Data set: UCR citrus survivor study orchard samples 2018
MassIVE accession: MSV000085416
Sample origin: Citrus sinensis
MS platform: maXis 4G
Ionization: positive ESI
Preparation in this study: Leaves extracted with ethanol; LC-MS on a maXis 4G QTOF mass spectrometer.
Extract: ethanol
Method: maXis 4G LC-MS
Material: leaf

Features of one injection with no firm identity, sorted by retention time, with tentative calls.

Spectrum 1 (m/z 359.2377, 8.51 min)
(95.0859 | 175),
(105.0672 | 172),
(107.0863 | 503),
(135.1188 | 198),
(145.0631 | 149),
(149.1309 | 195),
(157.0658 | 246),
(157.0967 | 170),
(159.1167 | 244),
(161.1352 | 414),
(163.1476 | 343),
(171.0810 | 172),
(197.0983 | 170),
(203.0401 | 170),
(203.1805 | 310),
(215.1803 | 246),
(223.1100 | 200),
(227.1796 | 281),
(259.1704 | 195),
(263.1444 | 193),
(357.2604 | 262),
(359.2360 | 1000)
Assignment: By mass alone: 163.1476 C12H19+, 159.1167 C12H15+, 107.0863 C8H11+, 95.0859 C7H11+.

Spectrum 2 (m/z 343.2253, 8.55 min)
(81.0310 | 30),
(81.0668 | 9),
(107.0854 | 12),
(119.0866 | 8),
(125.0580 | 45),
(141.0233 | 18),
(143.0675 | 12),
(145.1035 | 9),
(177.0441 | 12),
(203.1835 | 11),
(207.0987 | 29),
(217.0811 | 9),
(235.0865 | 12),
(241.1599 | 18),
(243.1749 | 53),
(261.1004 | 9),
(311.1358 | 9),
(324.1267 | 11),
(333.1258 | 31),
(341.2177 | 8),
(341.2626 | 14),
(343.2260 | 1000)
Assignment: Ion formula probably C20H32NaO3+.

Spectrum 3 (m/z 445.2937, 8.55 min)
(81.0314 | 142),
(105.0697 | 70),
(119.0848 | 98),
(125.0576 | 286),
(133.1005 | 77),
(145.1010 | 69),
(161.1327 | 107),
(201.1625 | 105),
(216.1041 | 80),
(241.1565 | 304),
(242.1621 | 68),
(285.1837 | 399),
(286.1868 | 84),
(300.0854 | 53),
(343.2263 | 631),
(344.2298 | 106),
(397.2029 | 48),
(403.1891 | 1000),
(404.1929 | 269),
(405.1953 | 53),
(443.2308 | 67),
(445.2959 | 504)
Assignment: By mass alone: 161.1327 C12H17+, 145.1010 C11H13+, 133.1005 C10H13+, 119.0848 C9H11+, 105.0697 C8H9+.

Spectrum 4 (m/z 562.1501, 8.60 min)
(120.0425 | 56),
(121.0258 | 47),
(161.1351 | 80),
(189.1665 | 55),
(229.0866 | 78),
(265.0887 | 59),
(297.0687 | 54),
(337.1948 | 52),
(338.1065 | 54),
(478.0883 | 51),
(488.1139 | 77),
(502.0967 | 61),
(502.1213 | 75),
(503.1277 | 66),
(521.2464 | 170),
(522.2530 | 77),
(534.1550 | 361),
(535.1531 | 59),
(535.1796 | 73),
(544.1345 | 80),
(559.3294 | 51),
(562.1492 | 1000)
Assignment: Ion formula probably C33H24NO8+. A better scan would help confirm this.

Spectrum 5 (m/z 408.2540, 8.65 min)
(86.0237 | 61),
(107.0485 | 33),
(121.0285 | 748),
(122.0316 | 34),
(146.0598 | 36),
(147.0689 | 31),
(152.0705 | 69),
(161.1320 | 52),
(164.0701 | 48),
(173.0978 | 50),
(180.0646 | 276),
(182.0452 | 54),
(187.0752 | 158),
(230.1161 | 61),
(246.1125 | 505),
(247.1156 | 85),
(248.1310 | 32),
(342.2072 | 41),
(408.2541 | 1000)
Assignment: By mass alone: 161.1320 C12H17+, 86.0237 C3H4NO2+.

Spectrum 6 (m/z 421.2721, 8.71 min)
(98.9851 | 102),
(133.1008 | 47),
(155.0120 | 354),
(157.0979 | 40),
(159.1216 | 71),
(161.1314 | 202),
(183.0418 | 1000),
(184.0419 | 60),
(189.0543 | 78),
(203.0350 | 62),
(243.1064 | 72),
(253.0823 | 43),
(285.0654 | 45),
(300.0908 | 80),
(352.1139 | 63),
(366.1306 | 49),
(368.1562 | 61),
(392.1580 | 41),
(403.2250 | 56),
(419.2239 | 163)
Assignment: Ion formula probably C21H42O6P+. A better scan would help confirm this. Estimated probability 0.79.
Assigned peaks: m/z 253.0823 C9H18O6P+ | m/z 183.0418 C5H12O5P+ | m/z 133.1008 C10H13+ | m/z 98.9851 H4O4P+
Candidates for C21H41O6P [M+H]+, with the chance of each: CCCCCCCCCCCCCCCC(=O)OC=CCOP(=O)(O)OCC: 0.15 | CCCCCCCC=CCCCCCCCCC1OCC(COP(=O)(O)O)O1: 0.09 | CPA(18:0/0:0), CCCCCCCCCCCCCCCCCC(=O)OCC1COP(=O)(O)O1: 0.08 | CCCCCCCCC=CCCCCCCCC1OCC(COP(=O)(O)O)O1: 0.05 | other: 0.63

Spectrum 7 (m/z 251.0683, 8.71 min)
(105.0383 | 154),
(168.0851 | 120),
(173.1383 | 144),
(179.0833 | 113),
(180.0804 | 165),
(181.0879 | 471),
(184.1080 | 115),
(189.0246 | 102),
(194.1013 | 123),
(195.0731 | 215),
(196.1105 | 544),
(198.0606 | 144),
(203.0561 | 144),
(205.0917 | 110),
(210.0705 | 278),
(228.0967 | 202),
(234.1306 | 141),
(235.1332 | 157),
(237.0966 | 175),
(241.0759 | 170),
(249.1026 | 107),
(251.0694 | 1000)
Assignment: Ion formula probably C14H12NaO3+. A better scan would help confirm this. Some main peaks are unassigned, so the spectrum may be mixed.

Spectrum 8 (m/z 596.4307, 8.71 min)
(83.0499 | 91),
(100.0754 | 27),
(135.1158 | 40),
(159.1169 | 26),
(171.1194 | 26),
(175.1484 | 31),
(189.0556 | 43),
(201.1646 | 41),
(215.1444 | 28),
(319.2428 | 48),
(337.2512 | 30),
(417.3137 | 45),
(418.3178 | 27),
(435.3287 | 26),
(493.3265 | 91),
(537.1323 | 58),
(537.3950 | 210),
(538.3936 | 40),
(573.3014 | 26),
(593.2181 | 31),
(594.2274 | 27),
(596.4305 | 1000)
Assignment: Ion formula probably C37H58NO5+. This ion alone may not settle the call. Estimated probability 0.53.
Assigned peaks: m/z 596.4305 C37H58NO5+ precursor | m/z 537.3950 C35H53O4+ | m/z 417.3137 C30H41O+ | m/z 337.2512 C24H33O+ | m/z 319.2428 C24H31+ | m/z 201.1646 C15H21+ | m/z 189.0556 C11H9O3+ | m/z 175.1484 C13H19+ | m/z 159.1169 C12H15+ | m/z 100.0754 C5H10NO+ | m/z 83.0499 C5H7O+

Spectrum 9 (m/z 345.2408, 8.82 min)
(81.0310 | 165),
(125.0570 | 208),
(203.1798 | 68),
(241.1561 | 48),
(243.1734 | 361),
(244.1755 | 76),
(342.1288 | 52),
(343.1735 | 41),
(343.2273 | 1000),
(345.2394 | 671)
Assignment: Ion formula probably C20H34NaO3+. A better scan would help confirm this.

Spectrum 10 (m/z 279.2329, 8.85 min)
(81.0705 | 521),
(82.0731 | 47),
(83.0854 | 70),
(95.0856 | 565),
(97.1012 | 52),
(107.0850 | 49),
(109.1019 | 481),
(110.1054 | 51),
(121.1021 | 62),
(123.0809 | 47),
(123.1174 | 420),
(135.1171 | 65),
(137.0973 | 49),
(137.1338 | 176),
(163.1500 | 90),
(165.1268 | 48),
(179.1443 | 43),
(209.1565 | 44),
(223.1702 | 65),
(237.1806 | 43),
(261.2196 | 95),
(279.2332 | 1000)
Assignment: Probably FA 18:3, C18H30O2, as [M+H]+. Estimated probability 0.81.
Assigned peaks: m/z 279.2332 C18H31O2+ precursor | m/z 223.1702 C14H23O2+ | m/z 165.1268 C11H17O+ | m/z 135.1171 C10H15+ | m/z 123.1174 C9H15+ | m/z 123.0809 C8H11O+ | m/z 121.1021 C9H13+ | m/z 109.1019 C8H13+ | m/z 107.0850 C8H11+ | m/z 97.1012 C7H13+ | m/z 95.0856 C7H11+ | m/z 83.0854 C6H11+ | m/z 81.0705 C6H9+

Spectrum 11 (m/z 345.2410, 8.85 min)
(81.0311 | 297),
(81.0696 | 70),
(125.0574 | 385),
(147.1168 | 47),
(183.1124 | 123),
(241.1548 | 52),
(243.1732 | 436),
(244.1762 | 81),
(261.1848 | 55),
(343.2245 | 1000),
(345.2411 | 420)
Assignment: The ion is C20H34NaO3+.

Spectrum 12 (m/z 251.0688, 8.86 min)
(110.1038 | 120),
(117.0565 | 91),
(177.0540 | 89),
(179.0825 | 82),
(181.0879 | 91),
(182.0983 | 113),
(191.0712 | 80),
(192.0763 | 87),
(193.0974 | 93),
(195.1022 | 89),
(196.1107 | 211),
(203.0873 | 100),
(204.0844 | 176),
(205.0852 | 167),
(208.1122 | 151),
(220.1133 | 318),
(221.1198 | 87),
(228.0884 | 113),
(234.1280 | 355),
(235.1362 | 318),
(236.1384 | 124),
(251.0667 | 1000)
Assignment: Ion formula probably C14H12NaO3+. A better scan would help confirm this.

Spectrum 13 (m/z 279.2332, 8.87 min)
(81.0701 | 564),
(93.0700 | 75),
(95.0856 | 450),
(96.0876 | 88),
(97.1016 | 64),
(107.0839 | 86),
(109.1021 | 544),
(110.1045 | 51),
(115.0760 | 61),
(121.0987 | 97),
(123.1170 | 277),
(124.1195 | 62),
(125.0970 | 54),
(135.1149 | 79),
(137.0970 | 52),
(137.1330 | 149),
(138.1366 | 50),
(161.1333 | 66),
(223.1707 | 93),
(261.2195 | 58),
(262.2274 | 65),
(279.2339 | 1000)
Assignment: Ranked ion formulas (unconfirmed): C18H31O2+ 0.87. Under C18H31O2+: fragments: 161.1333 C12H17+, 137.1330 C10H17+, 137.0970 C9H13O+, 125.0970 C8H13O+, 123.1170 C9H15+, 115.0760 C6H11O2+, 109.1021 C8H13+, 97.1016 C7H13+, 95.0856 C7H11+, 93.0700 C7H9+, 81.0701 C6H9+. Losses from the precursor: C4H8 to 223.1707.

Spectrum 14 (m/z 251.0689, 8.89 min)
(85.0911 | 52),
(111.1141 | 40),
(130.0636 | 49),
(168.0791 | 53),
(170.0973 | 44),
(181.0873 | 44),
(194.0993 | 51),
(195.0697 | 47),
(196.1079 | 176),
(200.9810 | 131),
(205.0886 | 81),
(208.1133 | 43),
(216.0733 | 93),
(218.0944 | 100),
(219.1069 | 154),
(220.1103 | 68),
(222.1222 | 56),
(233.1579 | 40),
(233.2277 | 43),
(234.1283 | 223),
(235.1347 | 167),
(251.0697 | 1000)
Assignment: Unassigned.

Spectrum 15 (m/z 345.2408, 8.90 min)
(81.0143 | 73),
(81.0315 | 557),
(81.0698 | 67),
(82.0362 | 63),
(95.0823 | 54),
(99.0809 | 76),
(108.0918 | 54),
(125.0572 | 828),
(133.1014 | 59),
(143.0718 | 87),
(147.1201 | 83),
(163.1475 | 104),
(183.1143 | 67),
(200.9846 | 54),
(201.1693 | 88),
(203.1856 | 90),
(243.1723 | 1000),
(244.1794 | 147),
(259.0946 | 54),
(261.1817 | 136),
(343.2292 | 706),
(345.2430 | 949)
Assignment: By mass alone: 163.1475 C12H19+, 133.1014 C10H13+, 99.0809 C6H11O+, 81.0698 C6H9+.

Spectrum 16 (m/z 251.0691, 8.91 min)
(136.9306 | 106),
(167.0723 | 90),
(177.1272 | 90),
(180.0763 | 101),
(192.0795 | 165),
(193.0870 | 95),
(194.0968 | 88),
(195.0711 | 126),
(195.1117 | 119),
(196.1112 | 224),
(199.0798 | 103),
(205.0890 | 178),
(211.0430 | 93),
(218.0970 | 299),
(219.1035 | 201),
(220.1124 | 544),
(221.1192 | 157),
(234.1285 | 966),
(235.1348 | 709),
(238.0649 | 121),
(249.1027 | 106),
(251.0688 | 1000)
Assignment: Ion formula probably C14H12NaO3+. A better scan would help confirm this. Some main peaks are unassigned, so the spectrum may be mixed.

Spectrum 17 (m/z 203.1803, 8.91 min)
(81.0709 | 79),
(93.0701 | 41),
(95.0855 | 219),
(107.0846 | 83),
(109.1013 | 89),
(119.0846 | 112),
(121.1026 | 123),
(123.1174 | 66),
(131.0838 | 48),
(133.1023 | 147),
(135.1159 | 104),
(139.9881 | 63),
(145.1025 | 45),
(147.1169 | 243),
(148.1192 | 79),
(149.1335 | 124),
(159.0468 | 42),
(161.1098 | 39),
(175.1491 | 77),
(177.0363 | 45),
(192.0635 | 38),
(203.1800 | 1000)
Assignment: The ion is C15H23+.

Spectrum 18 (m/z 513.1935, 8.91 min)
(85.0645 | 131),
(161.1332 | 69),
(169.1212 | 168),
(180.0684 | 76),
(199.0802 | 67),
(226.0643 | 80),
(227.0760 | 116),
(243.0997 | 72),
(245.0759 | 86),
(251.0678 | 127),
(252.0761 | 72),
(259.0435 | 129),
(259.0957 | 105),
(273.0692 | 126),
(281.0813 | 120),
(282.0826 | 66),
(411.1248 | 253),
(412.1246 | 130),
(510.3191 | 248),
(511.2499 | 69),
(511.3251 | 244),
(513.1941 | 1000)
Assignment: By mass alone: 161.1332 C12H17+.

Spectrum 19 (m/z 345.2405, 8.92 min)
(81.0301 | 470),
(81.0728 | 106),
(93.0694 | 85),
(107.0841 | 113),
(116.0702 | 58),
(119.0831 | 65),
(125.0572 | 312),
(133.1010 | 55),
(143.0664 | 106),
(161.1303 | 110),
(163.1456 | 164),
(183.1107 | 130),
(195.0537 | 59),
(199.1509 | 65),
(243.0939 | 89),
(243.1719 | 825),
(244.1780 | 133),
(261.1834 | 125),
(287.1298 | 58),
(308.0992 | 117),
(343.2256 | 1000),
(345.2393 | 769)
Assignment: The ion is C20H34NaO3+. Estimated probability 0.94.
Assigned peaks: m/z 345.2393 C20H34NaO3+ precursor | m/z 261.1834 C15H26NaO2+ | m/z 243.1719 C15H24NaO+ | m/z 133.1010 C10H13+ | m/z 125.0572 C5H10NaO2+ | m/z 93.0694 C7H9+ | m/z 81.0301 C3H6NaO+
Candidates for C20H34O3 [M+Na]+, with the chance of each: CC(C)CC(=O)OC1CC(C)(C)C2CCC3(C)CC12CCC3O: 0.06 | CC(C)CC(=O)OC1CC2(C)OC(C)(C)C1CC1C(C)CCC12: 0.06 | CC1=CCC2(C)CCC(O)(C(C)C)C2C(OC(=O)CC(C)C)C1: 0.04 | other: 0.84

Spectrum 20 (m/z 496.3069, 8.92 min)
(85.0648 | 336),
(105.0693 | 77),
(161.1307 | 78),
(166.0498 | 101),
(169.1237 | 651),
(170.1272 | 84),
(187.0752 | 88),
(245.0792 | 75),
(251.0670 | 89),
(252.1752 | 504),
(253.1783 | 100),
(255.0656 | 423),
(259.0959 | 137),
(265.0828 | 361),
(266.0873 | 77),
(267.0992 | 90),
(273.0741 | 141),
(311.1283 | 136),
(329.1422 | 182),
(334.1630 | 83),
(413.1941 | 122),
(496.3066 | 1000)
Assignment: By mass alone: 105.0693 C8H9+.

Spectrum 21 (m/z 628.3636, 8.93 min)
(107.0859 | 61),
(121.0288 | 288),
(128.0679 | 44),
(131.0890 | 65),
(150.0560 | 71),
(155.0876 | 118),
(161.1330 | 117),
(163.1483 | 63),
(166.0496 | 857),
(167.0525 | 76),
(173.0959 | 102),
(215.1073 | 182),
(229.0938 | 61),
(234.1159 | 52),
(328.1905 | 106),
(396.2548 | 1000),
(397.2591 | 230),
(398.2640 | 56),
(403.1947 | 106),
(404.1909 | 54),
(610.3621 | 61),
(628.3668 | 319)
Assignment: Ion formula probably C39H50NO6+. Estimated probability 0.65.
Assigned peaks: m/z 628.3668 C39H50NO6+ precursor | m/z 396.2548 C25H34NO3+ | m/z 328.1905 C20H26NO3+ | m/z 215.1073 C14H15O2+ | m/z 173.0959 C12H13O+ | m/z 166.0496 C8H8NO3+ | m/z 163.1483 C12H19+ | m/z 161.1330 C12H17+ | m/z 121.0288 C7H5O2+ | m/z 107.0859 C8H11+

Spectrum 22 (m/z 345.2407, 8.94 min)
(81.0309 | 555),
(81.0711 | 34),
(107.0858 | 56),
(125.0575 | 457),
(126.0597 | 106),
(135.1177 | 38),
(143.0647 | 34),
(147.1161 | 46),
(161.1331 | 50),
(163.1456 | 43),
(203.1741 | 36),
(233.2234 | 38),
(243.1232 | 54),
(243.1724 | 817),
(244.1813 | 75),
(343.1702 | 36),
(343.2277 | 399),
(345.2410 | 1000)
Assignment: Likely formula C20H34O3 ([M+Na]+, ion C20H34NaO3+). Estimated probability 0.82.
Assigned peaks: m/z 345.2410 C20H34NaO3+ precursor | m/z 243.1724 C15H24NaO+ | m/z 161.1331 C12H17+ | m/z 147.1161 C11H15+ | m/z 135.1177 C10H15+ | m/z 125.0575 C5H10NaO2+ | m/z 107.0858 C8H11+ | m/z 81.0309 C3H6NaO+
Candidates for C20H34O3 [M+Na]+, with the chance of each: CC(C)CC(=O)OC1CC2(C)OC(C)(C)C1CC1C(C)CCC12: 0.11 | CC1=CCC2(C)CCC(O)(C(C)C)C2C(OC(=O)CC(C)C)C1: 0.05 | CCC(C)C(=O)OC(C)(C)C12CC3CC(C1)C(C(C)(C)O)(C3)C2: 0.04 | other: 0.80
